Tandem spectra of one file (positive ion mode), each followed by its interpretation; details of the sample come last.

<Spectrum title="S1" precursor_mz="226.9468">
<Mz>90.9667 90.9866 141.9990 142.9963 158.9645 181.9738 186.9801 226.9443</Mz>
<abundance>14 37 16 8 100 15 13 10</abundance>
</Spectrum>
Reads as inorganic or metal-containing ion. A better scan would help confirm this. RT 577 s.

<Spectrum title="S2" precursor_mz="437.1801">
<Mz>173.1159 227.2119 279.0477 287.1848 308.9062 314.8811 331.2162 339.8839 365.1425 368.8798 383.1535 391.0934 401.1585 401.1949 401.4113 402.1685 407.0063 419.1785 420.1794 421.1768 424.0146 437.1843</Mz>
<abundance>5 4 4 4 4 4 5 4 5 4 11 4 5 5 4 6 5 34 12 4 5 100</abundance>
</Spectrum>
Tentative composition C22H29O9+. This spectrum alone may not be enough to confirm it. RT 371 s.

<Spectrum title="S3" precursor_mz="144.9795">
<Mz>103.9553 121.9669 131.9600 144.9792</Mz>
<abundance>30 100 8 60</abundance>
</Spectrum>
Reads as inorganic or metal-containing ion. RT 580 s.

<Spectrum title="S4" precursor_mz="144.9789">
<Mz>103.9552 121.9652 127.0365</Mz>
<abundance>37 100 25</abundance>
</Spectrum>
Reads as inorganic or metal-containing ion. A better scan would help confirm this. RT 513 s.

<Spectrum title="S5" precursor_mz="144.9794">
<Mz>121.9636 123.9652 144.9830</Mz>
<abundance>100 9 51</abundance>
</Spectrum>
Reads as inorganic or metal-containing ion. A better scan would help confirm this. RT 545 s.

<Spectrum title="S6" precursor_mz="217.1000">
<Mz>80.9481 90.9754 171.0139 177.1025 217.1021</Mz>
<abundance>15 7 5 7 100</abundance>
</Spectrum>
Reads as inorganic or metal-containing ion. A better scan would help confirm this. RT 583 s.

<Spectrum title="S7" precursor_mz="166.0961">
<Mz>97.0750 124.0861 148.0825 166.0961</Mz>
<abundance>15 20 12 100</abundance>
<assignment>"C5H9N2+" "C6H10N3+" "" "C8H12N3O+ precursor"</assignment>
</Spectrum>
Ion C8H12N3O+, likely [M+H]+ of C8H11N3O; structure open. A better scan would help confirm this. RT 574 s.
Candidates for C8H11N3O [M+H]+, with the chance of each: N-(4,6-dimethylpyrimidin-2-yl)acetamide, CC(=O)Nc1nc(C)cc(C)n1: 0.05 | 1-(4,6-dimethyl-1,3,5-triazin-2-yl)propan-2-one, CC(=O)Cc1nc(C)nc(C)n1: 0.04 | CC(=O)Nc1cnc(C)nc1C (in silico): 0.03 | none of these: 0.88

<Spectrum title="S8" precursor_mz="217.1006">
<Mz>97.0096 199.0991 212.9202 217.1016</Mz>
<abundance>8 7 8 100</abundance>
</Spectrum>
Tentative composition C15H14Na+. This ion alone may not settle the call. RT 378 s.

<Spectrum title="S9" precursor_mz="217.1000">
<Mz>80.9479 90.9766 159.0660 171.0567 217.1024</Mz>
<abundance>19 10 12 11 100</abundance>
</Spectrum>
Reads as inorganic or metal-containing ion. A better scan would help confirm this. RT 587 s.

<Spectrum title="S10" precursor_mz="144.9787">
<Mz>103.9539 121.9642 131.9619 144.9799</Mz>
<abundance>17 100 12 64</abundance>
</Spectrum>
Reads as inorganic or metal-containing ion. RT 577 s.

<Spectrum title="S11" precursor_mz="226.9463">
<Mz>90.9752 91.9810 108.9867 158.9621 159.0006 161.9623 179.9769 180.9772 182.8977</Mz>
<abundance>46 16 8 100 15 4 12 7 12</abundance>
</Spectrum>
Reads as inorganic or metal-containing ion. A better scan would help confirm this. RT 580 s.

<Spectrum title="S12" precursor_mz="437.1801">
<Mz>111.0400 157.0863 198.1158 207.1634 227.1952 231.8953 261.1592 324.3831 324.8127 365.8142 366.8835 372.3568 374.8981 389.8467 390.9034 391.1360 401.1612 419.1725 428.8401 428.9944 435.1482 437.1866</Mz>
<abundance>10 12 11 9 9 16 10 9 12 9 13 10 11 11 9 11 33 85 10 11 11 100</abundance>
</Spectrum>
Mass differences fit H2O to 419.1725, 2 H2O to 401.1612, C2H6O to 391.1360. Candidate ion formulas, none certain: C23H25N4O5+, score 0.54. Top candidate: [M+H]+ of C23H24N4O5. Assuming C23H25N4O5+: fragments: 419.1725 C23H23N4O4+, 401.1612 C23H21N4O3+, 391.1360 C21H19N4O4+, 261.1592 C15H21N2O2+, 157.0863 C8H13O3+. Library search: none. RT 374 s.

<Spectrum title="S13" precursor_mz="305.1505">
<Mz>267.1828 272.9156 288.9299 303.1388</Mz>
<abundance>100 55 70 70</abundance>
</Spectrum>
Tentative composition C16H22ClN4+. RT 420 s.

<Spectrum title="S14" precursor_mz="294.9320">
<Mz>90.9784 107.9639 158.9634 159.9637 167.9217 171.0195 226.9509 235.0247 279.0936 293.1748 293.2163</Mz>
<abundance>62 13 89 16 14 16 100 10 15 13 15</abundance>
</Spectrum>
Reads as inorganic or metal-containing ion. RT 590 s.

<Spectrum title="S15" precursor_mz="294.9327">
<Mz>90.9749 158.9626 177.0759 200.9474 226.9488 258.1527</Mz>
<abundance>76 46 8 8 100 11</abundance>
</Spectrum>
Reads as inorganic or metal-containing ion. RT 588 s.

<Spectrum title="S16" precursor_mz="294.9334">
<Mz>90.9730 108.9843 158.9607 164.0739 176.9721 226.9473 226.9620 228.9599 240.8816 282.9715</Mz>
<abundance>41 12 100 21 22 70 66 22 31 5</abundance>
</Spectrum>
Reads as inorganic or metal-containing ion. A better scan would help confirm this. RT 587 s.

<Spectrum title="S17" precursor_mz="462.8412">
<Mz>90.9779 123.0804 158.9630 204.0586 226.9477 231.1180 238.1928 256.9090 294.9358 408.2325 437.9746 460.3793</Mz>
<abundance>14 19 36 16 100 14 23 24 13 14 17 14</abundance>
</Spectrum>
Reads as inorganic or metal-containing ion. A better scan would help confirm this. RT 587 s.

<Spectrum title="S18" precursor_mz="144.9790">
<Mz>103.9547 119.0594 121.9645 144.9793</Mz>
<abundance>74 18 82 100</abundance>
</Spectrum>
Reads as inorganic or metal-containing ion. A better scan would help confirm this. RT 578 s.

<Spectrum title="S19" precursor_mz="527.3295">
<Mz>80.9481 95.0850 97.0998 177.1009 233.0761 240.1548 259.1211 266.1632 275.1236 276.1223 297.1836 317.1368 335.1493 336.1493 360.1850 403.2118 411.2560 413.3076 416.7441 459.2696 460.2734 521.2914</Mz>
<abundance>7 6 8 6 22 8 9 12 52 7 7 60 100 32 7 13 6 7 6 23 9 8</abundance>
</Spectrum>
Mass differences fit C5H8 to 459.2696. Small ions: 97.0998 C7H13+. Formula: undetermined. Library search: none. RT 446 s.

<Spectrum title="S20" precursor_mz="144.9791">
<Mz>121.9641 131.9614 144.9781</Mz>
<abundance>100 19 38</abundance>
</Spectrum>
Reads as inorganic or metal-containing ion. A better scan would help confirm this. RT 506 s.

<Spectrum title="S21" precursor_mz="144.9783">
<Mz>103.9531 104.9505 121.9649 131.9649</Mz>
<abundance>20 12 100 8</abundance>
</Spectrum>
Reads as inorganic or metal-containing ion. RT 546 s.

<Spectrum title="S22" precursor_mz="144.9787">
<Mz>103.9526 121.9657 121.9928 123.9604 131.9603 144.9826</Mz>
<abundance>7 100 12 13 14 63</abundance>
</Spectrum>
Reads as inorganic or metal-containing ion. RT 534 s.

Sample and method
Organism or sample type: Homo sapiens
Instrument: maXis
Clinical group: healthy
Extract: ethanol-water 1:1
Material: facial skin swab
Method: C18 reverse phase, ESI positive, maXis
Data set: Shiseido skin samples
Accession: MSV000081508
